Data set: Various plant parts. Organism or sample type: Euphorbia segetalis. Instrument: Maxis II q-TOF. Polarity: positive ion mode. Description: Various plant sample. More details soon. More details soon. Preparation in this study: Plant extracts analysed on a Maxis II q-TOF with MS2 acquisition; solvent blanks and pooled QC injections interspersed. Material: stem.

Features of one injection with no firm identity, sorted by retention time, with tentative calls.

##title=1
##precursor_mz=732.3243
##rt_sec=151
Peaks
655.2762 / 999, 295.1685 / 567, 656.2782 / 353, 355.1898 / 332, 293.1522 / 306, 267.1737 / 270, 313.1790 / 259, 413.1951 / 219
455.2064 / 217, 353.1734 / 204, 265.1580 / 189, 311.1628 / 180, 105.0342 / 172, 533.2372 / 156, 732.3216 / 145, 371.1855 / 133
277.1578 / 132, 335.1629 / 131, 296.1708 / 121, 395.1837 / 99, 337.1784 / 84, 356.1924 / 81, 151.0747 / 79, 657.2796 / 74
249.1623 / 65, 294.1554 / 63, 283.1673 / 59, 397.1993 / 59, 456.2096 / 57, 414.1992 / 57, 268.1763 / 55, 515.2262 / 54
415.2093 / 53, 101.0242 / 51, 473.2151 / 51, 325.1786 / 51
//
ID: Fragments: 655.2762 C35H43O12+, 355.1898 C22H27O4+, 295.1685 C20H23O2+, 293.1522 C20H21O2+. [M+NH4]+ of C37H46O14; probably CC(=O)OCC(=O)OC1C2C(OC(=O)c3ccccc3)C(C)CC2(O)C(OC(C)=O)C2(C)C3CC(C)(C)C(=O)C3CC1(OC(C)=O)C2OC(C)=O or a near isomer.
Possible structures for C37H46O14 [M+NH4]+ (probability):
CC(=O)OCC(=O)OC1C2C(OC(=O)c3ccccc3)C(C)CC2(O)C(OC(C)=O)C2(C)C3CC(C)(C)C(=O)C3CC1(OC(C)=O)C2OC(C)=O, p=17%
CC(=O)OCC(=O)OC1C2C(OC(=O)c3ccccc3)C(C)CC2(O)C(OC(C)=O)C2(C)CC1(OC(C)=O)CC1C(=O)C(C)(C)C(OC(C)=O)C12, p=5%
other, p=78%

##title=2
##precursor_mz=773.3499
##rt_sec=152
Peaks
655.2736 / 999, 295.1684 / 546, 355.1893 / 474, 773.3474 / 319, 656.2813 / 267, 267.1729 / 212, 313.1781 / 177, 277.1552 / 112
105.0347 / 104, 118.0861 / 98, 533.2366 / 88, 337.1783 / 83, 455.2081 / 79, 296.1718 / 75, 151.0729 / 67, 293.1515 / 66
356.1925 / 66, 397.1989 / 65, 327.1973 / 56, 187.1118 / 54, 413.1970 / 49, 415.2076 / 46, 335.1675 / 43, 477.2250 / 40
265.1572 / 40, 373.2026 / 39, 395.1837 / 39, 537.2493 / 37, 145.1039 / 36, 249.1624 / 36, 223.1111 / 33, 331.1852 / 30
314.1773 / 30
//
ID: Ion formula probably C39H53N2O14+. Another ion of the same compound would help confirm this.

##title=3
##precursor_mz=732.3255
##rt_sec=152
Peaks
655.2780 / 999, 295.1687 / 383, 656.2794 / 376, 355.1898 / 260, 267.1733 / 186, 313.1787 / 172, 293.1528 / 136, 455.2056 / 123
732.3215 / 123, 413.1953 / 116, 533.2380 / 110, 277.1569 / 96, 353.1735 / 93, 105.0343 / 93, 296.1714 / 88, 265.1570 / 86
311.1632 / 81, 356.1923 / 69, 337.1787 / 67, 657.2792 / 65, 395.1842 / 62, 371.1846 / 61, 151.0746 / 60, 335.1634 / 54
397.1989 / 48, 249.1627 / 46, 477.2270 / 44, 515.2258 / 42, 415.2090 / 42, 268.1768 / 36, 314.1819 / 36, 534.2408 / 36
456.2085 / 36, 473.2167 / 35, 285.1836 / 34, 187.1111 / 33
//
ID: Fragment formulas: 655.2780 C35H43O12+, 355.1898 C22H27O4+, 295.1687 C20H23O2+. [M+NH4]+ of C37H46O14; probably CC(=O)OCC(=O)OC1C2C(OC(=O)c3ccccc3)C(C)CC2(O)C(OC(C)=O)C2(C)C3CC(C)(C)C(=O)C3CC1(OC(C)=O)C2OC(C)=O or a near isomer.
Possible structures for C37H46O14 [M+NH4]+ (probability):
CC(=O)OCC(=O)OC1C2C(OC(=O)c3ccccc3)C(C)CC2(O)C(OC(C)=O)C2(C)C3CC(C)(C)C(=O)C3CC1(OC(C)=O)C2OC(C)=O, p=17%
CC(=O)OCC(=O)OC1C2C(OC(=O)c3ccccc3)C(C)CC2(O)C(OC(C)=O)C2(C)CC1(OC(C)=O)CC1C(=O)C(C)(C)C(OC(C)=O)C12, p=5%
other, p=78%

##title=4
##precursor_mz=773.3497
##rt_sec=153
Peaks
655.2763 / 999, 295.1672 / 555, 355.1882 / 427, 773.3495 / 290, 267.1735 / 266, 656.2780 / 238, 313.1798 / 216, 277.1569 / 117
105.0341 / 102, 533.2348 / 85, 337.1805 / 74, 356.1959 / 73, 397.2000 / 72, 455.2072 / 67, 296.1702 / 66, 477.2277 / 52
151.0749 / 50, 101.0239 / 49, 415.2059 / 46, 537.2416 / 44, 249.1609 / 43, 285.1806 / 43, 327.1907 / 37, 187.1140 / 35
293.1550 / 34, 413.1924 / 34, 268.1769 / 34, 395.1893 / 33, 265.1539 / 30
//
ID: Ion formula probably C39H53N2O14+. Another ion of the same compound would help confirm this.

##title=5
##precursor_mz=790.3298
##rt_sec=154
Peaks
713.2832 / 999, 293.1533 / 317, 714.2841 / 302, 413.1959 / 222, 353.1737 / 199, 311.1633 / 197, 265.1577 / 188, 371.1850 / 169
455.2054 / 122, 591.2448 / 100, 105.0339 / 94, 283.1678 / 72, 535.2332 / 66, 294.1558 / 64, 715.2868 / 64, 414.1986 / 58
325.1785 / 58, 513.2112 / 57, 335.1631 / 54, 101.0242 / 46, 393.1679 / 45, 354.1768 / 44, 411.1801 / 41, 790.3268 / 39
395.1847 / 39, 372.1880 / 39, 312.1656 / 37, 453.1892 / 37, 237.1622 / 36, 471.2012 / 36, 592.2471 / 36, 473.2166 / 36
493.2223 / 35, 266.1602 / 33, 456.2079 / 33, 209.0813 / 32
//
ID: Fragment formulas: 713.2832 C37H45O14+, 413.1959 C24H29O6+, 353.1737 C22H25O4+, 293.1533 C20H21O2+. [M+NH4]+ of C39H48O16; a weak lead is CC(=O)OCC(=O)OC1C2C(OC(=O)c3ccccc3)C(C)CC2(O)C(OC(C)=O)C2(C)C3C(CC1(OC(C)=O)C2OC(C)=O)C(=O)C(C)(C)C3OC(C)=O or something close to it.
Possible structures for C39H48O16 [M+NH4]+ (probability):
CC(=O)OCC(=O)OC1C2C(OC(=O)c3ccccc3)C(C)CC2(O)C(OC(C)=O)C2(C)C3C(CC1(OC(C)=O)C2OC(C)=O)C(=O)C(C)(C)C3OC(C)=O, p=14%
other, p=86%

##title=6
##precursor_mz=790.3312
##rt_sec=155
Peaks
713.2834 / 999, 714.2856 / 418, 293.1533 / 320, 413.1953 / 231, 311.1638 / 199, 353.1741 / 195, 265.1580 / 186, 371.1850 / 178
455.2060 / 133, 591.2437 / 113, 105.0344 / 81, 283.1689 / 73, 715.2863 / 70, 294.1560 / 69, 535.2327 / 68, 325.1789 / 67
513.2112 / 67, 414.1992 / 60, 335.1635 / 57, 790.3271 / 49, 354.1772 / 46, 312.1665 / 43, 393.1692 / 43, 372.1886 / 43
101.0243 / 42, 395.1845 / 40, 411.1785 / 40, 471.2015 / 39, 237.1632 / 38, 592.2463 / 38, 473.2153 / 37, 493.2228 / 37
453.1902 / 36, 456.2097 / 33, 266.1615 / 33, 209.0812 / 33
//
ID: Peaks explained: 713.2834 C37H45O14+, 413.1953 C24H29O6+, 353.1741 C22H25O4+, 311.1638 C20H23O3+, 293.1533 C20H21O2+, 265.1580 C19H21O+. [M+NH4]+ of C39H48O16; a weak lead is CC(=O)OCC(=O)OC1C2C(OC(=O)c3ccccc3)C(C)CC2(O)C(OC(C)=O)C2(C)C3C(CC1(OC(C)=O)C2OC(C)=O)C(=O)C(C)(C)C3OC(C)=O or something close to it.
Possible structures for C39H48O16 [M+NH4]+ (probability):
CC(=O)OCC(=O)OC1C2C(OC(=O)c3ccccc3)C(C)CC2(O)C(OC(C)=O)C2(C)C3C(CC1(OC(C)=O)C2OC(C)=O)C(=O)C(C)(C)C3OC(C)=O, p=14%
other, p=86%

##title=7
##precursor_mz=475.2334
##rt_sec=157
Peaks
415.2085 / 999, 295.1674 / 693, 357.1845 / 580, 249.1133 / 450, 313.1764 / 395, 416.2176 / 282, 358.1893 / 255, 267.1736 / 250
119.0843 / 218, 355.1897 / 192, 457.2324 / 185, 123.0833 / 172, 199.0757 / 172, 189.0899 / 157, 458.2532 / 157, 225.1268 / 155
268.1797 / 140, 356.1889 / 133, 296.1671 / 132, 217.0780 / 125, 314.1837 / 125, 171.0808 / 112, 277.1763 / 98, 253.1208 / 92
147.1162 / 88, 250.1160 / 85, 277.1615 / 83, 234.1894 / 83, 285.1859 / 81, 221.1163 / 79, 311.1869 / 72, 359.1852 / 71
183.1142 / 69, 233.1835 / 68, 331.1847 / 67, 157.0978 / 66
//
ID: Neutral losses: C2H4O2 to 415.2085, C6H10O5 to 313.1764, C6H12O6 to 295.1674. Main product ions: 415.2085 C24H31O6+, 357.1845 C25H25O2+, 295.1674 C20H23O2+. Ion formula probably C26H35O8+.

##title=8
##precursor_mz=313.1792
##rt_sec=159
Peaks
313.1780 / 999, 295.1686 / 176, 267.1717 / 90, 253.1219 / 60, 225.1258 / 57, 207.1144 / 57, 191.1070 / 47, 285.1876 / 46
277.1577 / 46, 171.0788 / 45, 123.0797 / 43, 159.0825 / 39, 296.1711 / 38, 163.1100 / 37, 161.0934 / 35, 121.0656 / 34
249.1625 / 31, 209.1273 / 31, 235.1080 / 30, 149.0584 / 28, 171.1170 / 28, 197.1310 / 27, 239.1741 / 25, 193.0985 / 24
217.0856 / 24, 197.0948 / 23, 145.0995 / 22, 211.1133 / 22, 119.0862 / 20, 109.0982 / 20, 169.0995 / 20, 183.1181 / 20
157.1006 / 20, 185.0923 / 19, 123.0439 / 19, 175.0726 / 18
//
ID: Neutral losses: H2O to 295.1686, 2 H2O to 277.1577, CH2O2 to 267.1717, CH2O2 + H2O to 249.1625. Ion formula probably C20H25O3+.

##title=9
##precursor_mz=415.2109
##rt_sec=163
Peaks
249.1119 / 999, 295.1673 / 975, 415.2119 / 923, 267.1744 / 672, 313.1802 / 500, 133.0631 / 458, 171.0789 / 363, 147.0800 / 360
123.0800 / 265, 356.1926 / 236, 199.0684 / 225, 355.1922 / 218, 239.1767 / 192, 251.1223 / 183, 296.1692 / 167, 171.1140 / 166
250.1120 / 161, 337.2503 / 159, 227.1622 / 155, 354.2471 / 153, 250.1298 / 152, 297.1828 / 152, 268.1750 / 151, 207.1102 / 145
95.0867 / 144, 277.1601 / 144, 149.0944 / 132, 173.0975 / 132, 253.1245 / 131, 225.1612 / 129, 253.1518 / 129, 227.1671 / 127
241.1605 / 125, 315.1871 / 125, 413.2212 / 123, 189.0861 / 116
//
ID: Neutral losses: C2H4O2 to 355.1922, C6H8O6 to 239.1767. Fragment formulas: 313.1802 C20H25O3+, 295.1673 C20H23O2+, 267.1744 C19H23O+, 249.1119 C14H17O4+. Ion formula probably C24H31O6+.

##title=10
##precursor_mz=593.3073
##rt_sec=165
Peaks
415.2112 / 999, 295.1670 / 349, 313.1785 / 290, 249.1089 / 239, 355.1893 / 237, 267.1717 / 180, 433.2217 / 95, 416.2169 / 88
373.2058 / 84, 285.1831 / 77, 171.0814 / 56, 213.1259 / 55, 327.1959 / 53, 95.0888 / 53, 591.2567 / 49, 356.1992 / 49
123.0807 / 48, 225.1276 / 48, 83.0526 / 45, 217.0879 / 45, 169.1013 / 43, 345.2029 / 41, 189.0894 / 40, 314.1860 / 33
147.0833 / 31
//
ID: Ranked ion formulas (unconfirmed): C35H45O8+, score 0.11.

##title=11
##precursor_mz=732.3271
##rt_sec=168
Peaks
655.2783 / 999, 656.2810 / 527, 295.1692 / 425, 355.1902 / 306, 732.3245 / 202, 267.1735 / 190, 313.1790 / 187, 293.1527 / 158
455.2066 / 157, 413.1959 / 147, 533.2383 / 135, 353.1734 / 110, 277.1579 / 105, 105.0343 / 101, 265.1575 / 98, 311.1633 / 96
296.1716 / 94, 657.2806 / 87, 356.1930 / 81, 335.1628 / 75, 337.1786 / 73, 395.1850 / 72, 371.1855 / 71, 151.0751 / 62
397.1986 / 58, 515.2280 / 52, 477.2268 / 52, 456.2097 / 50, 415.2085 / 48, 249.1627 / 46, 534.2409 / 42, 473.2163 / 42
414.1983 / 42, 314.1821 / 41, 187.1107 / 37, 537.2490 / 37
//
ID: Main product ions: 655.2783 C35H43O12+, 295.1692 C20H23O2+. [M+NH4]+ of C37H46O14; probably CC(=O)OCC(=O)OC1C2C(OC(=O)c3ccccc3)C(C)CC2(O)C(OC(C)=O)C2(C)C3CC(C)(C)C(=O)C3CC1(OC(C)=O)C2OC(C)=O or a near isomer.
Possible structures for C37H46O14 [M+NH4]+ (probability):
CC(=O)OCC(=O)OC1C2C(OC(=O)c3ccccc3)C(C)CC2(O)C(OC(C)=O)C2(C)C3CC(C)(C)C(=O)C3CC1(OC(C)=O)C2OC(C)=O, p=17%
CC(=O)OCC(=O)OC1C2C(OC(=O)c3ccccc3)C(C)CC2(O)C(OC(C)=O)C2(C)CC1(OC(C)=O)CC1C(=O)C(C)(C)C(OC(C)=O)C12, p=5%
other, p=78%

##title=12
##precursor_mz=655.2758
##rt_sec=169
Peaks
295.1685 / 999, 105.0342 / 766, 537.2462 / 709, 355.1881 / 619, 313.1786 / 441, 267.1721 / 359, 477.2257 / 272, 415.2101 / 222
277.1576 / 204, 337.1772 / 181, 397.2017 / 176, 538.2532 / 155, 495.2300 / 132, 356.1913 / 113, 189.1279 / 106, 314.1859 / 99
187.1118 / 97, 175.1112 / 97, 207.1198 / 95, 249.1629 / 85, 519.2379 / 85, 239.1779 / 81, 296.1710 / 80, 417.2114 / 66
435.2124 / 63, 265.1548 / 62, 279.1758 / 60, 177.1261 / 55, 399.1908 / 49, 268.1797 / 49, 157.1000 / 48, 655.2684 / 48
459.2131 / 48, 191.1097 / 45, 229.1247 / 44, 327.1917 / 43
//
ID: Assigned ions: 295.1685 C20H23O2+, 105.0342 C7H5O+. Ion formula probably C35H43O12+.
Possible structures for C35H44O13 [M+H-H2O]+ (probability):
CC(=O)OC1C2(O)CC(C)C(OC(=O)c3ccccc3)C2C(OC(=O)CO)C2(OC(C)=O)CC3C(=O)C(C)(C)CC3C1(C)C2OC(C)=O, p=30%
other, p=70%

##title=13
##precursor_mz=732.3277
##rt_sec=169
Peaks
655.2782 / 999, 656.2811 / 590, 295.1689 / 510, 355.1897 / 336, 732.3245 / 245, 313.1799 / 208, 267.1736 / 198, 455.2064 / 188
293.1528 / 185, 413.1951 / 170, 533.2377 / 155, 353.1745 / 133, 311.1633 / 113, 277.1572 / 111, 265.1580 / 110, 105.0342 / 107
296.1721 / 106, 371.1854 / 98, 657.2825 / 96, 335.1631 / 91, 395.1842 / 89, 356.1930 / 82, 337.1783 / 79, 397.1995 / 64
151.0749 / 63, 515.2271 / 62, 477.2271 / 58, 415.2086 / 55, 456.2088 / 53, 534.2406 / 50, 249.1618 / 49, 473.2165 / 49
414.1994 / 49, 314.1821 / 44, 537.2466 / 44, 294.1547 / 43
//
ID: Assigned ions: 655.2782 C35H43O12+, 355.1897 C22H27O4+, 295.1689 C20H23O2+. [M+NH4]+ of C37H46O14; probably CC(=O)OCC(=O)OC1C2C(OC(=O)c3ccccc3)C(C)CC2(O)C(OC(C)=O)C2(C)C3CC(C)(C)C(=O)C3CC1(OC(C)=O)C2OC(C)=O or a near isomer.
Possible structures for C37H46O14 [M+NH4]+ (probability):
CC(=O)OCC(=O)OC1C2C(OC(=O)c3ccccc3)C(C)CC2(O)C(OC(C)=O)C2(C)C3CC(C)(C)C(=O)C3CC1(OC(C)=O)C2OC(C)=O, p=17%
CC(=O)OCC(=O)OC1C2C(OC(=O)c3ccccc3)C(C)CC2(O)C(OC(C)=O)C2(C)CC1(OC(C)=O)CC1C(=O)C(C)(C)C(OC(C)=O)C12, p=5%
other, p=78%

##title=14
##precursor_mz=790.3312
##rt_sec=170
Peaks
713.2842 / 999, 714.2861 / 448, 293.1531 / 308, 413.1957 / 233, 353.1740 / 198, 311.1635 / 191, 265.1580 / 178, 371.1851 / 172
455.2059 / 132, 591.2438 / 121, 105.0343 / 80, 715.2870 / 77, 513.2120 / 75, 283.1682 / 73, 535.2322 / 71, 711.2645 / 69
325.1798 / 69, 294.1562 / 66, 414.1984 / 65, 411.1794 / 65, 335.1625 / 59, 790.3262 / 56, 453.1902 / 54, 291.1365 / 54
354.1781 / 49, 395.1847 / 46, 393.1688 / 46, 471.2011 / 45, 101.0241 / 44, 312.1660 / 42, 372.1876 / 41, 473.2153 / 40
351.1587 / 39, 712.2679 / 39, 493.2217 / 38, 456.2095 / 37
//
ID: Main product ions: 713.2842 C37H45O14+, 293.1531 C20H21O2+. [M+NH4]+ of C39H48O16; a weak lead is CC(=O)OCC(=O)OC1C2C(OC(=O)c3ccccc3)C(C)CC2(O)C(OC(C)=O)C2(C)C3C(CC1(OC(C)=O)C2OC(C)=O)C(=O)C(C)(C)C3OC(C)=O or something close to it.
Possible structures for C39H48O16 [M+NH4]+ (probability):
CC(=O)OCC(=O)OC1C2C(OC(=O)c3ccccc3)C(C)CC2(O)C(OC(C)=O)C2(C)C3C(CC1(OC(C)=O)C2OC(C)=O)C(=O)C(C)(C)C3OC(C)=O, p=14%
other, p=86%

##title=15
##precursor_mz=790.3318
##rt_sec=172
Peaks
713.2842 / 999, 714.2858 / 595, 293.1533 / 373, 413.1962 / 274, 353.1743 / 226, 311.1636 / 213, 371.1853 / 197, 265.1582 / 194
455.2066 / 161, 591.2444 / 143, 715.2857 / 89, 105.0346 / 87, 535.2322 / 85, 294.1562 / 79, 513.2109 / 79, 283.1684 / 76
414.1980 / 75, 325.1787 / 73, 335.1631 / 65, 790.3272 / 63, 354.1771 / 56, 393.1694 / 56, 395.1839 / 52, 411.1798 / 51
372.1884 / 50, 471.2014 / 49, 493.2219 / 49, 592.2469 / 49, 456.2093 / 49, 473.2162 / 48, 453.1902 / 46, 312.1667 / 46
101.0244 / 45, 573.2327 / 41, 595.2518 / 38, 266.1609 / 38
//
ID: Assigned ions: 713.2842 C37H45O14+, 353.1743 C22H25O4+, 311.1636 C20H23O3+, 293.1533 C20H21O2+. [M+NH4]+ of C39H48O16; a weak lead is CC(=O)OCC(=O)OC1C2C(OC(=O)c3ccccc3)C(C)CC2(O)C(OC(C)=O)C2(C)C3C(CC1(OC(C)=O)C2OC(C)=O)C(=O)C(C)(C)C3OC(C)=O or something close to it.
Possible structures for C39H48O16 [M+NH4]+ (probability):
CC(=O)OCC(=O)OC1C2C(OC(=O)c3ccccc3)C(C)CC2(O)C(OC(C)=O)C2(C)C3C(CC1(OC(C)=O)C2OC(C)=O)C(=O)C(C)(C)C3OC(C)=O, p=14%
other, p=86%

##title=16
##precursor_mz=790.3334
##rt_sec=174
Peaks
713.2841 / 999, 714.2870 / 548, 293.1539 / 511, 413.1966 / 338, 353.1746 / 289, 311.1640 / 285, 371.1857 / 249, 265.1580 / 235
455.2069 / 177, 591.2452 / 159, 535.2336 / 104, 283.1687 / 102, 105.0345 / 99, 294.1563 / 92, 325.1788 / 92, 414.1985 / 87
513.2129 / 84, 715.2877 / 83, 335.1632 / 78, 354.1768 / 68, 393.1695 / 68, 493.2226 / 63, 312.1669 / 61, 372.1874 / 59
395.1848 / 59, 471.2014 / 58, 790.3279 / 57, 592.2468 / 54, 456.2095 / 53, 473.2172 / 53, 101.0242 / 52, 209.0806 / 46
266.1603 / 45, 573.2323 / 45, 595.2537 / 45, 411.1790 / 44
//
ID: Fragments: 713.2841 C37H45O14+, 353.1746 C22H25O4+, 311.1640 C20H23O3+, 293.1539 C20H21O2+. [M+NH4]+ of C39H48O16; a weak lead is CC(=O)OCC(=O)OC1C2C(OC(=O)c3ccccc3)C(C)CC2(O)C(OC(C)=O)C2(C)C3C(CC1(OC(C)=O)C2OC(C)=O)C(=O)C(C)(C)C3OC(C)=O or something close to it.
Possible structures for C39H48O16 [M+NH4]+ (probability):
CC(=O)OCC(=O)OC1C2C(OC(=O)c3ccccc3)C(C)CC2(O)C(OC(C)=O)C2(C)C3C(CC1(OC(C)=O)C2OC(C)=O)C(=O)C(C)(C)C3OC(C)=O, p=14%
other, p=86%
